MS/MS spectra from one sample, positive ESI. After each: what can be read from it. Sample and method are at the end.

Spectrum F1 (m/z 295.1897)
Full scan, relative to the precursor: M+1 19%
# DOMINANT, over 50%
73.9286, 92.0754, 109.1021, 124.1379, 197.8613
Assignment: Best ion formula, uncertain: C17H27O4+. This scan alone may not settle the call. Much of the strong signal is not assigned to this ion. RT 707 s. Energy setting: 40.

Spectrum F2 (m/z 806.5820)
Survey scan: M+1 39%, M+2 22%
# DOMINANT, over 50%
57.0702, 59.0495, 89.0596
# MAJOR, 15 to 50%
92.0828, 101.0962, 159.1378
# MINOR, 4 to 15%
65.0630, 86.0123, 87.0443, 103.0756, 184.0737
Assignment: Ion C39H84NO15+, likely [M+NH4]+ of C39H80O15; structure open. RT 715 s. Energy setting: 40.
Assigned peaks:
- 184.0737: C9H12O4+•
- 159.1378: C9H19O2+
- 103.0756: C5H11O2+
- 101.0962: C6H13O+
- 89.0596: C4H9O2+
- 87.0443: C4H7O2+
- 59.0495: C3H7O+
- 57.0702: C4H9+

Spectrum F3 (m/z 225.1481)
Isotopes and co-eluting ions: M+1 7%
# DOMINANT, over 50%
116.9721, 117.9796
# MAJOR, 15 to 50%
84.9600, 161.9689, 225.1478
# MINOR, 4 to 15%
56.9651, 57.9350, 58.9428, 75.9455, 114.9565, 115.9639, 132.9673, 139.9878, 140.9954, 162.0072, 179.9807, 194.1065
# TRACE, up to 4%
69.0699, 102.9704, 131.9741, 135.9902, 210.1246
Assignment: Best ion formula, uncertain: C13H21O3+. The call may need more than this one scan. Much of the strong signal is not assigned to this ion. RT 701 s. Energy setting: 40.

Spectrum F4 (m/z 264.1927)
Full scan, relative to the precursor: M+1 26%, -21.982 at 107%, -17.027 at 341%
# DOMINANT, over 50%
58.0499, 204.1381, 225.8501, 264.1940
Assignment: Best ion formula, uncertain: C12H22N7+. Another ion of the same compound would help confirm this. RT 713 s. Energy setting: 40.

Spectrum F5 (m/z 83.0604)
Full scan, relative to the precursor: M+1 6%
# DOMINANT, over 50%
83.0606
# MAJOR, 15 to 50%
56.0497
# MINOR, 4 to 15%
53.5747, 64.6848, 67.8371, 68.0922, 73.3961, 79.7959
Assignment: The ion is C4H7N2+. This scan alone may not settle the call. RT 703 s. Energy setting: 40.

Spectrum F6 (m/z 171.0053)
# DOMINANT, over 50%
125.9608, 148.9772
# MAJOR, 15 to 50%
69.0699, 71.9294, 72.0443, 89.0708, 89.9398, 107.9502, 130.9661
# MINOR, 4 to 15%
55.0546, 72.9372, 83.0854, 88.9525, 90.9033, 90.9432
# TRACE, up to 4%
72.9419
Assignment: Reads as inorganic or metal-containing ion. The spectrum may be mixed. RT 714 s. Energy setting: 40.

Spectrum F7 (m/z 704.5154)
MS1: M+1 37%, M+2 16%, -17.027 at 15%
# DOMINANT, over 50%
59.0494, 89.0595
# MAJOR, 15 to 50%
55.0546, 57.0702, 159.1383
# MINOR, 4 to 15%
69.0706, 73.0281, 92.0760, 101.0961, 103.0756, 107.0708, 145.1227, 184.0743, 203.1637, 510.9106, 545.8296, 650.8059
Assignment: Ion C34H74NO13+, likely [M+NH4]+ of C34H70O13; structure open. Likely class: Organooxygen compounds. This scan alone may not settle the call. RT 702 s. Energy setting: 40.
Assigned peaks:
- 203.1637: C11H23O3+
- 159.1383: C9H19O2+
- 145.1227: C8H17O2+
- 107.0708: C4H11O3+
- 103.0756: C5H11O2+
- 101.0961: C6H13O+
- 89.0595: C4H9O2+
- 73.0281: C3H5O2+
- 69.0706: C5H9+
- 59.0494: C3H7O+
- 57.0702: C4H9+
- 55.0546: C4H7+

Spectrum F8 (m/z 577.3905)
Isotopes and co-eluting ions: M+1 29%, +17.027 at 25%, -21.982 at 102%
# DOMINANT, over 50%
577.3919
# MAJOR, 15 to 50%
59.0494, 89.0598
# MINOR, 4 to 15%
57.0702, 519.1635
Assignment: Ion C28H58NaO10+, likely [M+Na]+ of C28H58O10; structure open. Another ion of the same compound would help confirm this. RT 718 s. Energy setting: 40.
Assigned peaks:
- 577.3919: precursor
- 89.0598: C4H9O2+
- 59.0494: C3H7O+
- 57.0702: C4H9+

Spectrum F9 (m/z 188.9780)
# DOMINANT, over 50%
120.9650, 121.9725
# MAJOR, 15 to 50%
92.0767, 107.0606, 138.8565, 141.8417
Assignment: Reads as inorganic or metal-containing ion. RT 701 s. Energy setting: 40.

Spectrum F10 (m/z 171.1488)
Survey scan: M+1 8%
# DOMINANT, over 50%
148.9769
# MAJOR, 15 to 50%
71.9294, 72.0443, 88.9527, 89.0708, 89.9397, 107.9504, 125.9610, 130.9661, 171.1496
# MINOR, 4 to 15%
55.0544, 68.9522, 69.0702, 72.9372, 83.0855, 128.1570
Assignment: Best ion formula, uncertain: C9H19N2O+. Much of the strong signal is not assigned to this ion. RT 720 s. Energy setting: 40.

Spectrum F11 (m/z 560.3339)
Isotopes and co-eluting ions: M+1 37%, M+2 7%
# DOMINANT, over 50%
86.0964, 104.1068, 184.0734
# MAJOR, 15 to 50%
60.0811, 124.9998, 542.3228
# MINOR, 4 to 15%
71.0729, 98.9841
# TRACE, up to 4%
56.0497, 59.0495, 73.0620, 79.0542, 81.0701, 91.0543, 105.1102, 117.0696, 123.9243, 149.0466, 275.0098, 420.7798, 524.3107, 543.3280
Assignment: Ion C28H51NO8P+, likely [M+H]+ of C28H50NO8P; structure open. Likely class: Glycerophospholipids. RT 705 s. Energy setting: 40.
Assigned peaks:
- 542.3228: C28H49NO7P+ (H2O lost)
- 184.0734: C5H15NO4P+
- 124.9998: C2H6O4P+
- 104.1068: C5H14NO+
- 98.9841: H4O4P+
- 86.0964: C5H12N+
- 60.0811: C3H10N+

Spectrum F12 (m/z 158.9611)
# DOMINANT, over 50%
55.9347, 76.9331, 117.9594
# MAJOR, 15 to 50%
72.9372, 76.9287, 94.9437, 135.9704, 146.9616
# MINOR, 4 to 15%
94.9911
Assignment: Reads as inorganic or metal-containing ion. RT 707 s. Energy setting: 40.

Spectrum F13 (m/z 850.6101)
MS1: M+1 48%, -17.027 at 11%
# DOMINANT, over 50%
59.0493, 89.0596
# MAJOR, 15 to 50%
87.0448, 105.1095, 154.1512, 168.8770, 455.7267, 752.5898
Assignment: Unknown. RT 713 s. Energy setting: 40.

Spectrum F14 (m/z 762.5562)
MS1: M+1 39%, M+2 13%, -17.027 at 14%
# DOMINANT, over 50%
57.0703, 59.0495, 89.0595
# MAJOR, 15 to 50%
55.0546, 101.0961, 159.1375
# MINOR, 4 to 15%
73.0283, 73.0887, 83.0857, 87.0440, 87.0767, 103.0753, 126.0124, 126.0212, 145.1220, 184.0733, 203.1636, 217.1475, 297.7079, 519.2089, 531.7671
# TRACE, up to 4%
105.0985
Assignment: Best ion formula, uncertain: C37H80NO14+. Likely class: Organooxygen compounds. RT 719 s. Energy setting: 40.
Assigned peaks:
- 203.1636: C11H23O3+
- 184.0733: C9H12O4+•
- 159.1375: C9H19O2+
- 145.1220: C8H17O2+
- 103.0753: C5H11O2+
- 101.0961: C6H13O+
- 89.0595: C4H9O2+
- 87.0440: C4H7O2+
- 83.0857: C6H11+
- 73.0283: C3H5O2+
- 59.0495: C3H7O+
- 57.0703: C4H9+
- 55.0546: C4H7+

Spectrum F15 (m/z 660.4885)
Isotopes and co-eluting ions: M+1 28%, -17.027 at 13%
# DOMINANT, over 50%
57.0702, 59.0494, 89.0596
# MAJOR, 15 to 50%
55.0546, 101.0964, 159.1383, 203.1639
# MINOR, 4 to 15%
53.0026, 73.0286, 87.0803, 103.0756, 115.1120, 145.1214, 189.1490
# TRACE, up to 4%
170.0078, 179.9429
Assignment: Ion C32H70NO12+, likely [M+NH4]+ of C32H66O12; structure open. Likely class: Organooxygen compounds. This scan alone may not settle the call. RT 706 s. Energy setting: 40.
Assigned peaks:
- 203.1639: C11H23O3+
- 189.1490: C10H21O3+
- 159.1383: C9H19O2+
- 145.1214: C8H17O2+
- 115.1120: C7H15O+
- 103.0756: C5H11O2+
- 101.0964: C6H13O+
- 89.0596: C4H9O2+
- 87.0803: C5H11O+
- 73.0286: C3H5O2+
- 59.0494: C3H7O+
- 57.0702: C4H9+
- 55.0546: C4H7+
- 53.0026: C3HO+

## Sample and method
Organism or sample type: Canis lupus familiaris
Instrument: Thermo Q Exactive Orbitrap
Material: serum
Sample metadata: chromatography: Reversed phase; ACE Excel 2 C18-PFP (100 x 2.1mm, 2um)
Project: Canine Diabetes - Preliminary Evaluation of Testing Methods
